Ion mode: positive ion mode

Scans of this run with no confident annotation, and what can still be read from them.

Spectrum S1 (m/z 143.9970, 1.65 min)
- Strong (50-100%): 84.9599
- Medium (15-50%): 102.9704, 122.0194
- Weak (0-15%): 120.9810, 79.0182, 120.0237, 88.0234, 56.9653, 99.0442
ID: Reads as inorganic or metal-containing ion.

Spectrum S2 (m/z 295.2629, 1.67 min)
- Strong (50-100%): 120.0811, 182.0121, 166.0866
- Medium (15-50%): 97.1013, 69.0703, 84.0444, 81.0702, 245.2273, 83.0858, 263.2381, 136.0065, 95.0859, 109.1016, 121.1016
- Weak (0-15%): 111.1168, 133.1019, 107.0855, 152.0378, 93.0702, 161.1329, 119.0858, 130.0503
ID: Mass differences fit CH4O to 263.2381. Low-mass fragments fit 121.1016 C9H13+, 111.1168 C8H15+, 109.1016 C8H13+, 107.0855 C8H11+, 97.1013 C7H13+, 95.0859 C7H11+, 93.0702 C7H9+, 84.0444 C4H6NO+, 83.0858 C6H11+, 81.0702 C6H9+, 69.0703 C5H9+. Formula: undetermined. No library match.

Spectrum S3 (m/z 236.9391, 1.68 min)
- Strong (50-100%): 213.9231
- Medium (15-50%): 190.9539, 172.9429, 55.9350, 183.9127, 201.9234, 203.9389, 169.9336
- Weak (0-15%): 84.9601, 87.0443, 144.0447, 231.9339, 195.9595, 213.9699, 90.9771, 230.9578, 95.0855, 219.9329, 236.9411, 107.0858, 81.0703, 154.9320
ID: Reads as inorganic or metal-containing ion.

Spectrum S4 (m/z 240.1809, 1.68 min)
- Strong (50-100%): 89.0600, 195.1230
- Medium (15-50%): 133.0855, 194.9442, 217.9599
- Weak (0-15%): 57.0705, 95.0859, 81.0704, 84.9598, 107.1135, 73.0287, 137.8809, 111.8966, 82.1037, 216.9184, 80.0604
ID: C10H26NO5+; most likely C10H22O5 as [M+NH4]+. No structure assigned. Likely class: Organooxygen compounds.
Ranked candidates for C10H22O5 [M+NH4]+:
- 3,6,9,12-Tetraoxatetradecan-1-ol, CCOCCOCCOCCOCCO: 0.47
- not listed: 0.53
Peaks:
- 195.1230: C8H19O5+
- 95.0859: C7H11+
- 89.0600: C4H9O2+
- 81.0704: C6H9+
- 73.0287: C3H5O2+
- 57.0705: C4H9+

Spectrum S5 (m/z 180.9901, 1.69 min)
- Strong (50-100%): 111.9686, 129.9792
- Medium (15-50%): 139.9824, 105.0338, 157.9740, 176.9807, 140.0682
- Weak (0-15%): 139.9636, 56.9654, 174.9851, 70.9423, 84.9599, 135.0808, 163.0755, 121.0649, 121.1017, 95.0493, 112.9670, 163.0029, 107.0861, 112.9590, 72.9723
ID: Reads as inorganic or metal-containing ion. A better scan would help confirm this.

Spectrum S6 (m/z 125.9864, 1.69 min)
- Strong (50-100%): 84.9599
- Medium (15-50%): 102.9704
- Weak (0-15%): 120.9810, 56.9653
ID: Reads as calcium adduct ion (CaC3H4NO2+).

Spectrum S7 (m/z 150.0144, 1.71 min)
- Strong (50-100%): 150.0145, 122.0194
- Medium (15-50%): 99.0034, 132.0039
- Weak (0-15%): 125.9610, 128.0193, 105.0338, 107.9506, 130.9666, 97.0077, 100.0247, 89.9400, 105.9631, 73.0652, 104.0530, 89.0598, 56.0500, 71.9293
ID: Mass differences fit H2O to 132.0039, CO to 122.0194. Formula: undetermined. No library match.

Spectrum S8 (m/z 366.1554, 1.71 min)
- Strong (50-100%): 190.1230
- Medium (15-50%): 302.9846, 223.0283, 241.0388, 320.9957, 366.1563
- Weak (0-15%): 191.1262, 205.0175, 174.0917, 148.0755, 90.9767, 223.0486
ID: The ion is C18H24NO7+. A better scan would help confirm this.

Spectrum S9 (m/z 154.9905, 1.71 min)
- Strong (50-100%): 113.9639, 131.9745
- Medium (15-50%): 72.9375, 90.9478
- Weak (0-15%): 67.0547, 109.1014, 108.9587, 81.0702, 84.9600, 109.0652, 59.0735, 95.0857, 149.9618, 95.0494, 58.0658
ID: Reads as inorganic or metal-containing ion.

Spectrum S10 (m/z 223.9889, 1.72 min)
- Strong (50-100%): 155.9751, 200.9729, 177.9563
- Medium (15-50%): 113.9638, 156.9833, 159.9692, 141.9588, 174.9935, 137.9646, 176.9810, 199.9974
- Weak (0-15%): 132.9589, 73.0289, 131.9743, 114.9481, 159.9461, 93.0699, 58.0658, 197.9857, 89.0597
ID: Reads as inorganic or metal-containing ion.

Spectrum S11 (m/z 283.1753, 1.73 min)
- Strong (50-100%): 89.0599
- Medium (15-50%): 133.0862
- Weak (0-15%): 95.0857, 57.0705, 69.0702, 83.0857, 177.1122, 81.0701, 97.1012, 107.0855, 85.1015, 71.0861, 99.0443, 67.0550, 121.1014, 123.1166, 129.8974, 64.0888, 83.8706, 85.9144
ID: [M+H]+ of C12H26O7, probably Hexaethylene glycol, OCCOCCOCCOCCOCCOCCO. Likely class: Organooxygen compounds.
Ranked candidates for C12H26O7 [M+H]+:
- Hexaethylene glycol, OCCOCCOCCOCCOCCOCCO: 0.89
- not listed: 0.11
Peaks:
- 177.1122: C8H17O4+ (*CCOCCOCCOCCO)
- 133.0862: C6H13O3+ (*CCOCCOCCO)
- 107.0855: C8H11+
- 99.0443: C5H7O2+
- 97.1012: C7H13+
- 95.0857: C7H11+
- 89.0599: C4H9O2+ (*CCOCCO)
- 85.1015: C6H13+
- 83.0857: C6H11+
- 81.0701: C6H9+
- 71.0861: C5H11+
- 69.0702: C5H9+
- 57.0705: C4H9+

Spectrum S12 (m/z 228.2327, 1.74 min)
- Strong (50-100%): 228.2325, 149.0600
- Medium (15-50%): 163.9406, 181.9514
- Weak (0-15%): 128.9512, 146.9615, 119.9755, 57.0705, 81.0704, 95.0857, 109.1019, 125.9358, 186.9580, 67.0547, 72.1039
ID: Reads as inorganic or metal-containing ion. A better scan would help confirm this.

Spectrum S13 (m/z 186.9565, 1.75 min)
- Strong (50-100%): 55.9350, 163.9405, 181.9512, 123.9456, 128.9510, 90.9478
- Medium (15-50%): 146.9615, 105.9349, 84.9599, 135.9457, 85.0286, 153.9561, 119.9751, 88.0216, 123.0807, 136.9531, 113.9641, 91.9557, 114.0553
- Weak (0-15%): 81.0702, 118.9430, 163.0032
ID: Reads as inorganic or metal-containing ion.

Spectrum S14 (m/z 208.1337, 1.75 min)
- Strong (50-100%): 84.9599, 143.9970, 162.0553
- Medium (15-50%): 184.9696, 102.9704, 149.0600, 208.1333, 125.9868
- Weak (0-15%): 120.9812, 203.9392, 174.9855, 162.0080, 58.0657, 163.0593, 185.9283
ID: Ion formula probably C12H18NO2+. Much of the strong signal is not assigned to this ion.

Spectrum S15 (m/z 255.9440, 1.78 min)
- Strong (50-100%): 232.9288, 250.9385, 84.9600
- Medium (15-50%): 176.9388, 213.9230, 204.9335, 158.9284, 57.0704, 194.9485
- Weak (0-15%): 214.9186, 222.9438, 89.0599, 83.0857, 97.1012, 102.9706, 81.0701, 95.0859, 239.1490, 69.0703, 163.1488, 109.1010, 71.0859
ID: Reads as inorganic or metal-containing ion.
